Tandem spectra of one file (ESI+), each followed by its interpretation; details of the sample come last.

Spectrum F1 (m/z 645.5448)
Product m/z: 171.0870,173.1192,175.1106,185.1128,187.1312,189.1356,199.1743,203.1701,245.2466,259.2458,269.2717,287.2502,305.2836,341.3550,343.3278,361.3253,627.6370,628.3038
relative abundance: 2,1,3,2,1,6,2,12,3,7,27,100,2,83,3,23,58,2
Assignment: The ion is C41H73O5+. This scan alone may not settle the call. Much of the strong signal is not assigned to this ion. RT = 3728 s

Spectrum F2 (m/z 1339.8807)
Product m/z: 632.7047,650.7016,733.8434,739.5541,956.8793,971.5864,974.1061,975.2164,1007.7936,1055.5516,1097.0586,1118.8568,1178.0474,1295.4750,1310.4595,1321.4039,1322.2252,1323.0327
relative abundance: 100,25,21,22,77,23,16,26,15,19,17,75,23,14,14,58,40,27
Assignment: Best ion formula, uncertain: C68H127N2O23+. Another ion of the same compound would help confirm this. Much of the strong signal is not assigned to this ion. RT = 3656 s

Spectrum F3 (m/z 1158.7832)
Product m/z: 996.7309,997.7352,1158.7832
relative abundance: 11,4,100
assignment: C54H103NNaO13+,-,precursor
Assignment: Tentatively CCCCCCCCCCCCCC=CC(O)C(COC1OC(CO)C(O)C(OC2OC(CO)C(O)C(O)C2O)C1OC1OC(CO)C(O)C(O)C1O)NC(=O)CCCCCCCCCCCCCCCCCCCCCCC or a related isomer (C60H113NO18, [M+Na]+). Class: Sphingolipids. RT = 3716 s.
Possible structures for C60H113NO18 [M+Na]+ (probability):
- CCCCCCCCCCCCCC=CC(O)C(COC1OC(CO)C(O)C(OC2OC(CO)C(O)C(O)C2O)C1OC1OC(CO)C(O)C(O)C1O)NC(=O)CCCCCCCCCCCCCCCCCCCCCCC (0.33)
- CCCCCCCCCCCCCC=CC(O)C(COC1OC(COC2OC(CO)C(OC3OC(CO)C(O)C(O)C3O)C(O)C2O)C(O)C(O)C1O)NC(=O)CCCCCCCCCCCCCCCCCCCCCCC (0.09)
- CCCCCCCCCCCCCC=CC(O)C(COC1OC(CO)C(OC2OC(CO)C(OC3OC(CO)C(O)C(O)C3O)C(O)C2O)C(O)C1O)NC(=O)CCCCCCCCCCCCCCCCCCCCCCC (0.07)
- iGb3Cer d18:1/24:0, CCCCCCCCCCCCCC=CC(O)C(COC1OC(CO)C(OC2OC(CO)C(O)C(OC3OC(CO)C(O)C(O)C3O)C2O)C(O)C1O)NC(=O)CCCCCCCCCCCCCCCCCCCCCCC (0.05)
- not listed (0.46)

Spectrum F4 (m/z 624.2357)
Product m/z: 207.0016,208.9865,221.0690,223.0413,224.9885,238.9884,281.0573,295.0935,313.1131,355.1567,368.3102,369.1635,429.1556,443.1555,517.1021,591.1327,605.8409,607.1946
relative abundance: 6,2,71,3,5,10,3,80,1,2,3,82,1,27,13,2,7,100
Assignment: Reads as siloxane background ion. This scan alone may not settle the call. RT = 3723 s

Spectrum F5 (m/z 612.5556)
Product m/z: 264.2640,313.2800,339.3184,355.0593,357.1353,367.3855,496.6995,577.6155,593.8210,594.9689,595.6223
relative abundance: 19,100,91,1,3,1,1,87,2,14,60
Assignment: The ion is C37H74NO5+. Much of the strong signal is not assigned to this ion. RT = 3696 s

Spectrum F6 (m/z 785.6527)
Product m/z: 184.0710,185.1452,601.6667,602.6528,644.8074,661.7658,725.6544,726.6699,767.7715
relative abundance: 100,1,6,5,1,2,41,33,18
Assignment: Best ion formula, uncertain: C45H90N2O6P+. Much of the strong signal is not assigned to this ion. RT = 3692 s

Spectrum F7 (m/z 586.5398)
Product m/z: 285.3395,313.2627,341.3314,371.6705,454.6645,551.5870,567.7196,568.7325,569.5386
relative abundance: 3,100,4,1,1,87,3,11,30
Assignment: Best ion formula, uncertain: C35H72NO5+. RT = 3687 s

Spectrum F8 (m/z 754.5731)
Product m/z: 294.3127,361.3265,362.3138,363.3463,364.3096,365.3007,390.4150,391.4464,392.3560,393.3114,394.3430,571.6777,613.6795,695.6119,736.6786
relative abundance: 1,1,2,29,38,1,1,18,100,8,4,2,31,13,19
assignment: -,-,-,-,-,-,-,-,-,C21H46O4P+,-,-,-,-,-
Assignment: The ion is C43H81NO7P+. Class: Glycerophospholipids. This scan alone may not settle the call. RT = 3666 s

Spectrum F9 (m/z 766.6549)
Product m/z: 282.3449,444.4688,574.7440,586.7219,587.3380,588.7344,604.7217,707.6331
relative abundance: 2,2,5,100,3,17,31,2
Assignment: The ion is C46H88NO7+. This scan alone may not settle the call. Much of the strong signal is not assigned to this ion. RT = 3703 s

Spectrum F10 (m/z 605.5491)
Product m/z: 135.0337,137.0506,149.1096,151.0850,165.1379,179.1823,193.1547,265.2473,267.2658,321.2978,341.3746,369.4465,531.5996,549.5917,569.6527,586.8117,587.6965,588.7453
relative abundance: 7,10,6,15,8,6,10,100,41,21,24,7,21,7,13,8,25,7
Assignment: The ion is C39H73O4+. This scan alone may not settle the call. RT = 3658 s

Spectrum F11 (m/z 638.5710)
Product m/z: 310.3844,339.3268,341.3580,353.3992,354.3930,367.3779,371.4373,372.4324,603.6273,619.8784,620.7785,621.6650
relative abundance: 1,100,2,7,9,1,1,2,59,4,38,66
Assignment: Best ion formula, uncertain: C39H76NO5+. RT = 3716 s

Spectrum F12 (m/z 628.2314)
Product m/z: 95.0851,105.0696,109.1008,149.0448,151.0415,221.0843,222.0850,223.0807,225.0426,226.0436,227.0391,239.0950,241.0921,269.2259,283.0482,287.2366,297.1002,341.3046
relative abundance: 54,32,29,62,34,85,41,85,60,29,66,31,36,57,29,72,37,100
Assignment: By mass alone: 109.1008 C8H13+, 105.0696 C8H9+, 95.0851 C7H11+. No confident formula. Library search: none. RT = 3728 s

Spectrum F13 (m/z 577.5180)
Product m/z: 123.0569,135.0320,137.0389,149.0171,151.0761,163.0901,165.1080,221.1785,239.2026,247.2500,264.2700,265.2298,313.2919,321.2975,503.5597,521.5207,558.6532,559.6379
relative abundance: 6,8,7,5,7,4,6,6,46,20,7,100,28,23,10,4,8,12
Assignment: The ion is C37H69O4+. This scan alone may not settle the call. RT = 3698 s

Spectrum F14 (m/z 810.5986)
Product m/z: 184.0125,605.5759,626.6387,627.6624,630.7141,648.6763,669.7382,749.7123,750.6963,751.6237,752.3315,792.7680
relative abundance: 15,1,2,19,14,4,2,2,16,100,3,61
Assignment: Best ion formula, uncertain: C46H85NO8P+. Much of the strong signal is not assigned to this ion. RT = 3697 s

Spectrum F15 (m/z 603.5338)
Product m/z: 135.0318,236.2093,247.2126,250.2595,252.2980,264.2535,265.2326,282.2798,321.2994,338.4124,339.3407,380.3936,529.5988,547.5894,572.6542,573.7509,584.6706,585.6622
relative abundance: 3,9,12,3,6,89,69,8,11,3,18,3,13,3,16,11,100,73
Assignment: The ion is C39H71O4+. This scan alone may not settle the call. Much of the strong signal is not assigned to this ion. RT = 3724 s

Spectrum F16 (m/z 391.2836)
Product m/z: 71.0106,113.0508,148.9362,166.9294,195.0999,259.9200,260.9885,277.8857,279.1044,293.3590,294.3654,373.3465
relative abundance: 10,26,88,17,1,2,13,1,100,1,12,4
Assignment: Best ion formula, uncertain: C24H39O4+. This scan alone may not settle the call. Much of the strong signal is not assigned to this ion. RT = 3680 s

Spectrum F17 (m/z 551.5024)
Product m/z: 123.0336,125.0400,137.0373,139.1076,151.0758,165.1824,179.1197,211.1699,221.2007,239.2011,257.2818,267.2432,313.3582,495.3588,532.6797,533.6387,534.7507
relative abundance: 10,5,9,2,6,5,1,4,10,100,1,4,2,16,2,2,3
assignment: -,-,-,-,C9H11O2+,-,-,C13H23O2+,-,C15H27O2+,-,-,-,-,-,-,-
Assignment: The ion is C35H67O4+. Class: Glycerolipids. This scan alone may not settle the call. RT = 3687 s

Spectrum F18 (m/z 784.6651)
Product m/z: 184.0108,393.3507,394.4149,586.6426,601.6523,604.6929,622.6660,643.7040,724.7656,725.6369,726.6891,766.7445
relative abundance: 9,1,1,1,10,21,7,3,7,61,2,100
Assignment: The ion is C46H90NO8+. This scan alone may not settle the call. Much of the strong signal is not assigned to this ion. RT = 3702 s

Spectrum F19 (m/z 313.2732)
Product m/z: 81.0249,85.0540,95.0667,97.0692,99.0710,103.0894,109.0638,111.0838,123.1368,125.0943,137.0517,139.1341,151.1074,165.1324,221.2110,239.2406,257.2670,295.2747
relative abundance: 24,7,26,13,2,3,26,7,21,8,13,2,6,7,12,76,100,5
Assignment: The ion is C19H37O3+. This scan alone may not settle the call. Much of the strong signal is not assigned to this ion. RT = 3688 s

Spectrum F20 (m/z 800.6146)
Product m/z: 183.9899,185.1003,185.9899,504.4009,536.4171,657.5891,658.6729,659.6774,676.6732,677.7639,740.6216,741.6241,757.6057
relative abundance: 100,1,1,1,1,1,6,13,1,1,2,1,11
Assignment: Best ion formula, uncertain: C45H87NO8P+. This scan alone may not settle the call. Much of the strong signal is not assigned to this ion. RT = 3673 s

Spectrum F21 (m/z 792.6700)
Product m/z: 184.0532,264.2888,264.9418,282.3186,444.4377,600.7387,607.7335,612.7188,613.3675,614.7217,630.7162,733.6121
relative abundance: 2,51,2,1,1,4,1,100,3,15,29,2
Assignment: The ion is C48H90NO7+. This scan alone may not settle the call. Much of the strong signal is not assigned to this ion. RT = 3699 s

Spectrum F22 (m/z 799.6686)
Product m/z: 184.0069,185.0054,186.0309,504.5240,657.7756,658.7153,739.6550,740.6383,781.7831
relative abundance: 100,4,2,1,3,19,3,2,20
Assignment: Likely the lipid PE-Cer 44:2;O2 (C46H91N2O6P, [M+H]+). This scan alone may not settle the call. RT = 3740 s

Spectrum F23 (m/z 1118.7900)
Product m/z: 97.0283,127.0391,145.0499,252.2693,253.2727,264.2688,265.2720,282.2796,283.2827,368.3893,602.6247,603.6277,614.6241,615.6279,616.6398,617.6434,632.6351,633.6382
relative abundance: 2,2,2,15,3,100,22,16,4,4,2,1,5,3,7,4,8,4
assignment: -,-,-,C17H34N+,-,C18H34N+,-,C18H36NO+,-,-,-,-,-,-,C42H82NO+,-,C42H82NO2+,-
Assignment: Tentatively CCCCCCCCCCCCCC=CC(O)C(COC1OC(CO)C(OC2OC(CO)C(OC3OC(CO)C(O)C(O)C3O)C(O)C2O)C(O)C1O)NC(=O)CCCCCCCCCCCCCCCCCCCCCCC or a related isomer (C60H113NO18, [M+H-H2O]+). Class: Sphingolipids. RT = 3720 s.
Possible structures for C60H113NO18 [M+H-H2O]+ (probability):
- CCCCCCCCCCCCCC=CC(O)C(COC1OC(CO)C(OC2OC(CO)C(OC3OC(CO)C(O)C(O)C3O)C(O)C2O)C(O)C1O)NC(=O)CCCCCCCCCCCCCCCCCCCCCCC (0.25)
- CCCCCCCCCCCCCC=CC(O)C(COC1OC(CO)C(O)C(OC2OC(CO)C(O)C(O)C2O)C1OC1OC(CO)C(O)C(O)C1O)NC(=O)CCCCCCCCCCCCCCCCCCCCCCC (0.07)
- CCCCCCCCCCCCCC=CC(O)C(COC1OC(COC2OC(CO)C(OC3OC(CO)C(O)C(O)C3O)C(O)C2O)C(O)C(O)C1O)NC(=O)CCCCCCCCCCCCCCCCCCCCCCC (0.06)
- iGb3Cer d18:1/24:0, CCCCCCCCCCCCCC=CC(O)C(COC1OC(CO)C(OC2OC(CO)C(O)C(OC3OC(CO)C(O)C(O)C3O)C2O)C(O)C1O)NC(=O)CCCCCCCCCCCCCCCCCCCCCCC (0.06)
- not listed (0.56)

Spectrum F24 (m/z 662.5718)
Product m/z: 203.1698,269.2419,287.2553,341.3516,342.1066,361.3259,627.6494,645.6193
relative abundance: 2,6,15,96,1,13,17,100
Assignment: The ion is C41H76NO5+. This scan alone may not settle the call. Much of the strong signal is not assigned to this ion. RT = 3725 s

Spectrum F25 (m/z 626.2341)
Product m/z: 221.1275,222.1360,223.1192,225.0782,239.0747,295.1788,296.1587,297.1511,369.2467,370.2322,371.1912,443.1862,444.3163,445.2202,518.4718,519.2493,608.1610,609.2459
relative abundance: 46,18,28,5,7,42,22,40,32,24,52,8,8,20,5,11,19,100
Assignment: Reads as siloxane background ion. This scan alone may not settle the call. RT = 3726 s

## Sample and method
Sample origin: Homo sapiens
MS platform: LTQ Orbitrap Velos
This injection: treatment: icMERS-CoV infection; material: primary lung fibroblasts; method: lipidomics LC-MS/MS, positive mode, HSS T3, LTQ Orbitrap Velos; time: 24 h
Project: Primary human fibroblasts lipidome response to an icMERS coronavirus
